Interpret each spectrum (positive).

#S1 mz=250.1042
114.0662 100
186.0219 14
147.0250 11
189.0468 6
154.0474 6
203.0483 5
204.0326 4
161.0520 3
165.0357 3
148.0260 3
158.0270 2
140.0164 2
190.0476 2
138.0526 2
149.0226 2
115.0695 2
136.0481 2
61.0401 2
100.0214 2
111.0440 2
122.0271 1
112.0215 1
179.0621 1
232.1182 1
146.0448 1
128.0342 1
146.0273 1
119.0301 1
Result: Ion formula C11H17NNaO4+; adduct and structure open. Another ion of the same compound would help confirm this. Retention 21 s.

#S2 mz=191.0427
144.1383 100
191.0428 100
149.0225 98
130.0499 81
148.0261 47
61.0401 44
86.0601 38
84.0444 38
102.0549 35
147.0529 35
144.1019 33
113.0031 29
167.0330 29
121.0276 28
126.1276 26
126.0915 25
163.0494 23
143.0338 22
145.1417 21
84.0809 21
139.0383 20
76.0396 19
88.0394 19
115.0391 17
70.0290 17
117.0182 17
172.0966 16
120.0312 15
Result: Ion formula C7H8N2NaO3+; adduct and structure open. Another ion of the same compound would help confirm this. Retention 24 s.

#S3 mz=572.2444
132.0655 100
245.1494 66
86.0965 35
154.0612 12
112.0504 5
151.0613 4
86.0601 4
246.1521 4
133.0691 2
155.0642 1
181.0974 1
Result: By mass alone: 132.0655 C5H10NO3+, 86.0965 C5H12N+. Retention 28 s.

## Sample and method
Sample origin: Homo sapiens
Instrument: Q Exactive
Study design: Urine metabolomics of children and adolescents comparing healthy participants with those with type 1 diabetes. Untargeted LC-MS/MS profiling of urine samples, with solvent blanks, washes and standard mixes as controls.
Preparation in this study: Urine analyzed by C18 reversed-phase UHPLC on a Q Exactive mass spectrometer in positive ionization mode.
Sample: material: urine; method: C18 RP-UHPLC positive mode, Q Exactive; clinical group: healthy
Title: SEED Grants - - Urine
MassIVE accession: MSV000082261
